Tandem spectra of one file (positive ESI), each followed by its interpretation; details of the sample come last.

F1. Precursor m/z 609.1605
- Medium: 151.0390 [C8H7O3+]	169.0499 [C8H9O4+]	259.0600 [C14H11O5+]	245.0452 [C13H9O5+]	331.0804 [C17H15O7+]	261.0762 [C14H13O5+]	317.0651 [C16H13O7+]	305.0656 [C15H13O7+]	179.0342 [C9H7O4+]	301.0705 [C16H13O6+]	257.0445 [C14H9O5+]
- Tall: 127.0391 [C6H7O3+]	163.0391 [C9H7O3+]	287.0548 [C15H11O6+]	139.0390 [C7H7O3+]	289.0710 [C15H13O6+]	271.0601 [C15H11O5+]	247.0602 [C13H11O5+]	409.0919 [C22H17O8+]	407.0766 [C22H15O8+]	135.0441 [C8H7O2+]	123.0443 [C7H7O2+]
Assignment: Tentative composition C31H29O13+. Eluted at 3.9 min.

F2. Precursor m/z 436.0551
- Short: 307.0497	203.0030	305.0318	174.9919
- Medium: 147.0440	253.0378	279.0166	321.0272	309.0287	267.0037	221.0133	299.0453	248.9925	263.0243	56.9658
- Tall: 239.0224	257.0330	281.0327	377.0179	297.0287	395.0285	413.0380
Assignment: Reads as metal adduct ion. Eluted at 3.6 min.

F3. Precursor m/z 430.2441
- Short: 159.0652 [C7H11O4+]	115.0392 [C5H7O3+]	176.0916 [C7H14NO4+]	242.1387
- Medium: 123.1170 [C9H15+]
- Tall: 216.1230 [C10H18NO4+]	430.2435 [C21H36NO8+ (precursor)]
Assignment: [M+H]+ of C21H35NO8, probably COC(=O)CCC(=O)OCCN1C(C)(C)CC(OC(=O)CCC(=O)OC)CC1(C)C. Likely class: Carboxylic acids and derivatives. Eluted at 4.6 min.
Chance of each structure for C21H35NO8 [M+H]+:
0.78 COC(=O)CCC(=O)OCCN1C(C)(C)CC(OC(=O)CCC(=O)OC)CC1(C)C
0.22 other

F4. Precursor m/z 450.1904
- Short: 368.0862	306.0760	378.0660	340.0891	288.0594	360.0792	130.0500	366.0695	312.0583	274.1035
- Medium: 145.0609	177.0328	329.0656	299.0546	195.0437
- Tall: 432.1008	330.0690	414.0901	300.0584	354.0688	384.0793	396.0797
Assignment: Ion formula C18H32N3O8S+; adduct and structure open. This scan alone may not settle the call. Much of the strong signal is not assigned to this ion. Eluted at 4.3 min.

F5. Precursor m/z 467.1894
- Short: 287.1382	337.7421	302.1093	416.6931	368.7579	124.1675	82.8753	204.0170	265.8508	121.0201	93.9164
- Medium: 233.1512 [C13H22NaO2+]	467.1885 [C21H32NaO10+ (precursor)]	423.1982 [C20H32NaO8+ loss of CO2]	337.7046
- Tall: 395.2031 [C19H32NaO7+ loss of C2O3]
Assignment: C21H32NaO10+; most likely C21H32O10 as [M+Na]+. No structure assigned. This scan alone may not settle the call. Eluted at 4.6 min.

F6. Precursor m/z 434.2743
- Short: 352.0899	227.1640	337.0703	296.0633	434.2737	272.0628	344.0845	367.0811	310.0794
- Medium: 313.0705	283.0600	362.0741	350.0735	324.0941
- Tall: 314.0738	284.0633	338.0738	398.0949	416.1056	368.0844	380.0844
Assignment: Ion formula C21H40NO8+; adduct and structure open. This scan alone may not settle the call. Much of the strong signal is not assigned to this ion. Eluted at 4.4 min.

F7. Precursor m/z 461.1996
- Short: 191.1435 [C13H19O+]	163.1481 [C12H19+]	173.1324 [C13H17+]	149.0964 [C10H13O+]	335.0926	121.1017 [C9H13+]	387.1578	445.4893
- Medium: 333.0791 [C11H18NaO10+]	209.1534 [C13H21O2+]
- Tall: 461.1993 [C19H34NaO11+ (precursor)]
Assignment: Tentative composition C19H34NaO11+. This scan alone may not settle the call. Eluted at 4.0 min.
Chance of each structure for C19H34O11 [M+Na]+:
0.11 C=CC(CCCCCO)OC1OC(COC2OCC(O)C(O)C2O)C(O)C(O)C1O
0.89 other

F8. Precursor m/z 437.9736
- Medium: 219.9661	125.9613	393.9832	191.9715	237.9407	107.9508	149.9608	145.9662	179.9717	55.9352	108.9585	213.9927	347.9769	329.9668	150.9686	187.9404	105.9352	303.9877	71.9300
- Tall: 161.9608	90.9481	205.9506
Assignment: Reads as inorganic or metal-containing ion. Eluted at 2.3 min.

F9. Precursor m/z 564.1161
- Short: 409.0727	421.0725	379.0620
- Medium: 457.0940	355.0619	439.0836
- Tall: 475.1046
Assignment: Ranked ion formulas (unconfirmed): C16H26N3O19+ (score 0.26, explains 100%); C28H22NO12+ (score 0.16, explains 100%). Eluted at 4.5 min.

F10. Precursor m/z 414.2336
- Short: 57.0342 [C3H5O+]	91.0395 [C3H7O3+]	223.0597 [C11H11O5+]	259.0818	241.0713	265.1636	337.6894	217.0700 [C9H13O6+]	150.0770 [C5H12NO4+]	337.7254	193.0492	86.0006
- Medium: 115.0391 [C5H7O3+]	69.0341 [C4H5O+]	61.0291 [C2H5O2+]
- Tall: 145.0495 [C6H9O4+]	85.0289 [C4H5O2+]	73.0290 [C3H5O2+]	133.0495 [C5H9O4+]	97.0288 [C5H5O2+]	127.0392 [C6H7O3+]	163.0600 [C6H11O5+]
Assignment: Tentatively hexyl 6-O-pentopyranosylhexopyranoside, CCCCCCOC1OC(COC2OCC(O)C(O)C2O)C(O)C(O)C1O or a related isomer (C17H32O10, [M+NH4]+). Likely class: Fatty Acyls. Eluted at 4.5 min.
Chance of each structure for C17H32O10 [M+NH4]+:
0.42 hexyl 6-O-pentopyranosylhexopyranoside, CCCCCCOC1OC(COC2OCC(O)C(O)C2O)C(O)C(O)C1O
0.09 1-Hexanol arabinosylglucoside, CCCCCCOC1OC(COC2OC(CO)C(O)C2O)C(O)C(O)C1O
0.49 other

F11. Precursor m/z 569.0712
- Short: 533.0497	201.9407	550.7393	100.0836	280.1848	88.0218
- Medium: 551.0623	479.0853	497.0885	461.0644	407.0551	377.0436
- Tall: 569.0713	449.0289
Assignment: Losses from the precursor: H2O to 551.0623, 2 H2O to 533.0497. Ranked ion formulas (unconfirmed): C19H22FN2O15S+ (score 0.21, explains 89%). Eluted at 4.5 min.

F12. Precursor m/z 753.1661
- Medium: 259.0602 [C14H11O5+]	415.0660 [C20H15O10+]	601.1180 [C28H25O15+]	385.0553 [C19H13O9+]	445.0736	461.0730 [C21H17O12+]	357.0612 [C18H13O8+]
- Tall: 449.0714 [C20H17O12+]	139.0390 [C7H7O3+]	431.0618 [C20H15O11+]	583.1094 [C28H23O14+]	421.0767 [C19H17O11+]	565.0983 [C28H21O13+]	409.0528	123.0444 [C7H7O2+]	163.0389 [C9H7O3+]	301.0732	413.0510 [C20H13O10+]	427.0627	443.0608 [C21H15O11+]	411.1069 [C22H19O8+]	403.0640
Assignment: C36H33O18+; most likely C36H32O18 as [M+H]+. No structure assigned. Eluted at 3.3 min.

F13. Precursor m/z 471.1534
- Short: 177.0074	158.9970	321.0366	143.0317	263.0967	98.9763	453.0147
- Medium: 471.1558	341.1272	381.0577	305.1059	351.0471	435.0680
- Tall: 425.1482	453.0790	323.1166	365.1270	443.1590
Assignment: Losses from the precursor: CO to 443.1590, CH2O2 to 425.1482. Eluted at 3.9 min.

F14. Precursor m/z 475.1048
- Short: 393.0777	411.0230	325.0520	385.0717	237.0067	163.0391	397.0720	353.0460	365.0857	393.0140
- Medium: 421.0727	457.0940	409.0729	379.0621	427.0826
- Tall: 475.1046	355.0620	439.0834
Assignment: Losses from the precursor: H2O to 457.0940, 2 H2O to 439.0834, 3 H2O to 421.0727. Ranked ion formulas (unconfirmed): C14H23N2O16+ (score 0.70, explains 88%). Under C14H23N2O16+: main product ions: 457.0940 C14H21N2O15+, 439.0834 C14H19N2O14+, 427.0826 C13H19N2O14+, 421.0727 C14H17N2O13+, 409.0729 C13H17N2O13+, 397.0720 C12H17N2O13+, 393.0777 C13H17N2O12+, 385.0717 C11H17N2O13+, 379.0621 C12H15N2O12+, 355.0620 C10H15N2O12+, 353.0460 C10H13N2O12+, 325.0520 C9H13N2O11+, 163.0391 C9H7O3+. Eluted at 4.3 min.

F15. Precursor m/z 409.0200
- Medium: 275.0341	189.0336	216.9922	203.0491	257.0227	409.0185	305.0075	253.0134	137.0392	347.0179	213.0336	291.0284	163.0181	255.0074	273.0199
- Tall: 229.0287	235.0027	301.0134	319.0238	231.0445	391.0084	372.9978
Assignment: Reads as metal adduct ion. Eluted at 2.3 min.

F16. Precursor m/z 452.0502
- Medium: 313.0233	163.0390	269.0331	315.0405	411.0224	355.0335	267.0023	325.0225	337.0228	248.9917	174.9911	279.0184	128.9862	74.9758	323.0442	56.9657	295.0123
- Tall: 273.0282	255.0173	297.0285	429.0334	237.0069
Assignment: Reads as metal adduct ion. Eluted at 3.1 min.

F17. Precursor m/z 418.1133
- Short: 97.0289 [C5H5O2+]
- Medium: 124.0394 [C6H6NO2+]	295.0810 [C14H15O7+]
- Tall: 163.0389 [C9H7O3+]
Assignment: Tentative composition C20H20NO9+. Another ion of the same compound would help confirm this. Eluted at 3.7 min.

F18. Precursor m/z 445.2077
- Short: 137.0961 [C9H13O+]	121.1014 [C9H13+]	151.1478 [C11H19+]	149.1325 [C11H17+]	123.0807 [C8H11O+]	107.0858 [C8H11+]	165.1637 [C12H21+]	151.1116	69.0706
- Medium: 133.1012 [C10H13+]	95.0860 [C7H11+]
- Tall: 211.1692 [C13H23O2+]	193.1587 [C13H21O+]	135.1169 [C10H15+]	109.1015 [C8H13+]	175.1482 [C13H19+]	119.0857 [C9H11+]
Assignment: Tentative composition C21H33O10+. Another ion of the same compound would help confirm this. Eluted at 4.6 min.

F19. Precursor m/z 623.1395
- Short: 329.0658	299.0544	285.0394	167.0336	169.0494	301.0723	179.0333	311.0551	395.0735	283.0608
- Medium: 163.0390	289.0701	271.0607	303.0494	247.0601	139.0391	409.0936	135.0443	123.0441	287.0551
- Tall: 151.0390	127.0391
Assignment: Ranked ion formulas (unconfirmed): C31H27O14+ (score 0.77, explains 100%). If right, neutral C31H26O14, [M+H]+. Under C31H27O14+: main product ions: 409.0936 C22H17O8+, 329.0658 C17H13O7+, 303.0494 C15H11O7+, 299.0544 C16H11O6+, 289.0701 C15H13O6+, 287.0551 C15H11O6+, 285.0394 C15H9O6+, 271.0607 C15H11O5+, 247.0601 C13H11O5+, 167.0336 C8H7O4+, 163.0390 C9H7O3+, 151.0390 C8H7O3+, 139.0391 C7H7O3+, 135.0443 C8H7O2+, 127.0391 C6H7O3+, 123.0441 C7H7O2+. Eluted at 4.0 min.

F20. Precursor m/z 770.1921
- Short: 357.0605 [C18H13O8+]
- Medium: 449.0712 [C20H17O12+]	255.0493 [C11H11O7+]	431.0608 [C20H15O11+]	601.1179 [C28H25O15+]	265.0340 [C12H9O7+]	139.0390 [C7H7O3+]	463.0870 [C21H19O12+]	445.0760 [C21H17O11+]	411.1071 [C22H19O8+]	123.0442 [C7H7O2+]	565.0975 [C28H21O13+]	259.0605 [C14H11O5+]	417.0811 [C20H17O10+]	403.0665 [C19H15O10+]
- Tall: 421.0764 [C19H17O11+]	301.0525	163.0389 [C9H7O3+]	283.0424	409.0530	583.1080 [C28H23O14+]	427.0649 [C21H15O10+]
Assignment: Tentative composition C36H36NO18+. Eluted at 3.1 min.

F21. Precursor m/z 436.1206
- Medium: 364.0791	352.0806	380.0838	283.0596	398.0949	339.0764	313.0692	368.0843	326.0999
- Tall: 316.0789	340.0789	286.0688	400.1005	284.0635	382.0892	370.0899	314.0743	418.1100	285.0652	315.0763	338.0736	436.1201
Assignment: Probably not a sample metabolite as such: iron adduct ion, FeC17H32O7S+. Eluted at 4.5 min.

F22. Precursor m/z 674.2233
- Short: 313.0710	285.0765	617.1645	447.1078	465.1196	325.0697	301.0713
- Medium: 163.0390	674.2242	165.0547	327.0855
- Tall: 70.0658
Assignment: Low-mass fragments fit 70.0658 C4H8N+. Commonly read as 70.0658 (proline immonium), though other structures fit. Ranked ion formulas (unconfirmed): C36H36NO12+ (score 0.50, explains 86%). Eluted at 3.3 min.

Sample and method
Organism or sample type: Begonia
MS platform: Orbitrap Fusion
This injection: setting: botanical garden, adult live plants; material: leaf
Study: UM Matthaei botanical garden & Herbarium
